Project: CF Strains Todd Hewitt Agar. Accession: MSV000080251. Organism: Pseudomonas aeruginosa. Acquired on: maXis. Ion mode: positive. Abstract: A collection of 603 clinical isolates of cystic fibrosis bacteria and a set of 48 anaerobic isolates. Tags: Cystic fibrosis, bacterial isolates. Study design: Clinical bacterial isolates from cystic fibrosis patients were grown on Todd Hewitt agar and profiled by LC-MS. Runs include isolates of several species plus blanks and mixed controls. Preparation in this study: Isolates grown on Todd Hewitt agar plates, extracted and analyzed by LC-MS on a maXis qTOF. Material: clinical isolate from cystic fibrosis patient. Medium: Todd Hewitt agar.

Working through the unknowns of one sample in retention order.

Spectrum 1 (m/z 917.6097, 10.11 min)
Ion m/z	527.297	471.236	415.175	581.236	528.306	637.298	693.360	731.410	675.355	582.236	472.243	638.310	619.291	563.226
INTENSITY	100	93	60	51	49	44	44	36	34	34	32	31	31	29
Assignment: [M+H]+ of C56H84O10; best candidate, uncertain: CC(C)(C)c1cc(CCC(=O)OCC(CO)(COC(=O)CCc2cc(C(C)(C)C)c(O)c(C(C)(C)C)c2)COC(=O)CCc2cc(C(C)(C)C)c(O)c(C(C)(C)C)c2)cc(C(C)(C)C)c1O. This scan alone may not settle the call.
Fragment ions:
- 415.175 C23H27O7+
- 471.236 C27H35O7+
- 527.297 C31H43O7+
- 563.226 C32H35O9+
- 581.236 C32H37O10+
- 619.291 C36H43O9+
- 637.298 C36H45O10+
- 675.355 C40H51O9+
- 693.360 C40H53O10+
- 731.410 C44H59O9+
Structure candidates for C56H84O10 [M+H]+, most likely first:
- CC(C)(C)c1cc(CCC(=O)OCC(CO)(COC(=O)CCc2cc(C(C)(C)C)c(O)c(C(C)(C)C)c2)COC(=O)CCc2cc(C(C)(C)C)c(O)c(C(C)(C)C)c2)cc(C(C)(C)C)c1O (0.60)
- not listed (0.40)

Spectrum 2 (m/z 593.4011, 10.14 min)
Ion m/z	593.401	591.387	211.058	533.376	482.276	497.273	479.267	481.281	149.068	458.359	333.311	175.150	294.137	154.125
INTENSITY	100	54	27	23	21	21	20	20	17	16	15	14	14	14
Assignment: Best ion formula, uncertain: C32H58NaO8+. This scan alone may not settle the call.

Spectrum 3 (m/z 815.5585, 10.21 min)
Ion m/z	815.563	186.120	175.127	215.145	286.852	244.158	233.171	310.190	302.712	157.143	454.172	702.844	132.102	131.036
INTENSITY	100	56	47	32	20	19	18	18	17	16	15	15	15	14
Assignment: Fragments with one fitting formula: 157.143 C7H17N4+. No formula scored well. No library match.
